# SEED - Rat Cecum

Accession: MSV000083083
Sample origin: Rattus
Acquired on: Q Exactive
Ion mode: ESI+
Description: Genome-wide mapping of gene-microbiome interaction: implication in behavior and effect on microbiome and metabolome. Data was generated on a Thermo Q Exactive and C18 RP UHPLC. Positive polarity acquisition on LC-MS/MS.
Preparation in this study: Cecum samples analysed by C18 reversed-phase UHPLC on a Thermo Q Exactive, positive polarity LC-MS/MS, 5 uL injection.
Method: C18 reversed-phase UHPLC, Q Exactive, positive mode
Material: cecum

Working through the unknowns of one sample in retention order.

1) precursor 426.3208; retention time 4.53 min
355.2626:100[C24H35O2+ (loss of H9NO3)] 373.2735:31[C24H37O3+ (loss of 2 H2O + NH3)] 337.2520:28[C24H33O+ (loss of H11NO4)] 159.1169:25[C12H15+] 356.2638:15 161.1327:12[C12H17+] 81.0699:10[C6H9+] 147.1169:9[C11H15+] 145.1009:9[C11H13+] 107.0855:9[C8H11+] 319.2407:9 121.1009:8[C9H13+] 213.1636:8[C16H21+] 173.1321:8[C13H17+] 109.1010:5[C8H13+] 95.0852:5[C7H11+] 149.1327:5[C11H17+] 255.2092:4 133.1011:4[C10H13+] 211.1484:4[C16H19+] 191.1422:4[C13H19O+] 135.1165:4[C10H15+]
Which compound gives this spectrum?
Likely Muricholic acid, CC(CCC(=O)O)C1CCC2C3C(O)C(O)C4CC(O)CCC4(C)C3CCC12C (C24H40O5, [M+NH4]+). Class: Steroids and steroid derivatives.
Chance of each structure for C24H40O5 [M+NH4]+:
- Muricholic acid, CC(CCC(=O)O)C1CCC2C3C(O)C(O)C4CC(O)CCC4(C)C3CCC12C: 72%
- CC(CCC(=O)O)C1CCC2C3C(O)CC4CC(O)CCC4(C)C3C(O)CC12C: 5%
- other: 23%

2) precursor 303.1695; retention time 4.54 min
303.1694:100[C17H23N2O3+ (precursor)] 243.1488:93[C15H19N2O+ (loss of C2H4O2)] 166.0863:14[C9H12NO2+] 244.1522:10 148.0751:9[C9H10NO+] 124.0753:8[C7H10NO+] 230.1416:7 180.1018:7[C10H14NO2+]
Best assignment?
Tentatively CCC1=C(C)C(=O)NC1=Cc1[nH]c(C)c(CCC(=O)O)c1C or a related isomer (C17H22N2O3, [M+H]+). Class: Tetrapyrroles and derivatives.
Chance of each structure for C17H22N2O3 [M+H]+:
- CCC1=C(C)C(=O)NC1=Cc1[nH]c(C)c(CCC(=O)O)c1C: 29%
- CCC1=C(CC)C(=Cc2[nH]cc(CCC(=O)O)c2C)NC1=O: 5%
- CCC1=C(C)C(=O)NC1=Cc1cc(C)c(CCCC(=O)O)[nH]1: 4%
- other: 62%

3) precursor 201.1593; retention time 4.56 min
71.0857:100[C5H11+] 57.0703:73[C4H9+] 61.0400:24 159.1154:12 128.1332:5
Annotation?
C10H21N2O2+; most likely C10H20N2O2 as [M+H]+. No structure assigned.

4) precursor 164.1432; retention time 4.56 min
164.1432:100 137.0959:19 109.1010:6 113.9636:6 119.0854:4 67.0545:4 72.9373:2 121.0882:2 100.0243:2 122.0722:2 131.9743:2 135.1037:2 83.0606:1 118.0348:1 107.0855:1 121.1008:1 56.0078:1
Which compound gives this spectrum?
The ion is C11H18N+. A better scan would help confirm this.

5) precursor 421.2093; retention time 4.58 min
315.1672:100[C16H24N2NaO3+] 421.2099:67[C23H30N2NaO4+ (precursor)] 316.1711:10 148.0726:7[C7H11NNaO+] 190.0838:6[C9H13NNaO2+]
Identity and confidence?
C23H30N2NaO4+; most likely C23H30N2O4 as [M+Na]+. No structure assigned.

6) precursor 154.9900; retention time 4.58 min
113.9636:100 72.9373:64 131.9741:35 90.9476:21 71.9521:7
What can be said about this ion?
Reads as inorganic or metal-containing ion.

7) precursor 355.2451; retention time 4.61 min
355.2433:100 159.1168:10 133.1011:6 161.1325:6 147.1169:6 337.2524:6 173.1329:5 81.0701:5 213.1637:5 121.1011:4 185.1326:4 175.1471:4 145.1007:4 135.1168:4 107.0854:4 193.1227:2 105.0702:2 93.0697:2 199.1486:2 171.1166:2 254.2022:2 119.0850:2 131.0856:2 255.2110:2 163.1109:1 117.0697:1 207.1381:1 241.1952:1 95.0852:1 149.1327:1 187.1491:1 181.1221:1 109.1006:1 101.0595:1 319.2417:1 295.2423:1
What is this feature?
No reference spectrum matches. Candidate ion formulas, none certain: C18H36NaO5+ (score 0.09, explains 86%). Fragments with one fitting formula: 173.1329 C13H17+, 171.1166 C13H15+, 161.1325 C12H17+, 159.1168 C12H15+, 149.1327 C11H17+, 147.1169 C11H15+, 145.1007 C11H13+, 135.1168 C10H15+, 133.1011 C10H13+, 131.0856 C10H11+, 121.1011 C9H13+, 119.0850 C9H11+, 117.0697 C9H9+, 109.1006 C8H13+, 107.0854 C8H11+, 105.0702 C8H9+, 101.0595 C5H9O2+, 95.0852 C7H11+, 93.0697 C7H9+, 81.0701 C6H9+.

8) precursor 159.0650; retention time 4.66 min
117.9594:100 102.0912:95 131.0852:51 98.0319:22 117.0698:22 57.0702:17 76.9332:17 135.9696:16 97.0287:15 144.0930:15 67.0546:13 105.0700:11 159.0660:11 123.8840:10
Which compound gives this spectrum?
Reads as inorganic or metal-containing ion. A better scan would help confirm this.

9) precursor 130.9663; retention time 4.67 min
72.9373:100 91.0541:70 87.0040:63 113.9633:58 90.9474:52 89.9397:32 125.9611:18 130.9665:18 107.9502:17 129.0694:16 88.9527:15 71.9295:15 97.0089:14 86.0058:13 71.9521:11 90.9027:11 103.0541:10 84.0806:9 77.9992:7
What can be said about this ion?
Reads as inorganic or metal-containing ion.

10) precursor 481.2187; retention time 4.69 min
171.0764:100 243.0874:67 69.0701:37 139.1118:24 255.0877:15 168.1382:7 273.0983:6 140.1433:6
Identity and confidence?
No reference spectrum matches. Candidate ion formulas, none certain: C24H29N6O5+ (score 0.17, explains 95%). Fragments with one fitting formula: 171.0764 C7H11N2O3+, 168.1382 C10H18NO+, 140.1433 C9H18N+, 139.1118 C9H15O+, 69.0701 C5H9+.

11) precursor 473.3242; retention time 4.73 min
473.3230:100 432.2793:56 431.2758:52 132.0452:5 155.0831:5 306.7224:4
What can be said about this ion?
Ion formula probably C29H45O5+. A better scan would help confirm this.

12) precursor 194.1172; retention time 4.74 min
194.1172:100[C11H16NO2+ (precursor)] 135.0438:67[C8H7O2+ (loss of C3H9N)] 71.9521:29 58.0656:22[C3H8N+] 111.9683:22 130.9888:14 112.9664:12 109.1009:11[C8H13+ (loss of C3H3NO2)] 112.9783:9 129.9786:8 149.1320:7 57.0703:7[C4H9+] 130.9773:6 70.9421:6 95.0853:6[C7H11+ (loss of C4H5NO2)] 167.1426:3 111.0801:3[C7H11O+ (loss of C4H5NO)]
What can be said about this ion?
C11H16NO2+; most likely C11H16NO2 as [M]+. No structure assigned.
Chance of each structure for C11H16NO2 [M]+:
- (4-carboxyphenyl)methyl-trimethylazanium, C[N+](C)(C)Cc1ccc(C(=O)O)cc1: 48%
- (3-carboxyphenyl)methyl-trimethylazanium, C[N+](C)(C)Cc1cccc(C(=O)O)c1: 3%
- other: 49%

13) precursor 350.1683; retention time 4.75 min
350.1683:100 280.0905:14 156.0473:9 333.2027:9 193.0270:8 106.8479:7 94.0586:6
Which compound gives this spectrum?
Ion formula probably C15H25N3NaO5+. A better scan would help confirm this.

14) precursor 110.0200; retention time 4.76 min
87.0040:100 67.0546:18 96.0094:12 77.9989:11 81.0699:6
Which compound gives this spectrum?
Probably not a sample metabolite as such: magnesium adduct ion, MgC2H4N3O+. A better scan would help confirm this.

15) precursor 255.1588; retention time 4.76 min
195.1377:100[C12H19O2+ (loss of C2H4O2)] 109.1012:21[C8H13+] 151.1484:19[C11H19+] 139.0750:16[C8H11O2+] 137.0956:11[C9H13O+] 167.1430:10[C11H19O+ (loss of C3H4O3)] 57.0702:10[C4H9+] 149.1324:10[C11H17+] 196.1412:9 84.9596:5
What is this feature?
C14H23O4+; most likely C14H22O4 as [M+H]+. No structure assigned.
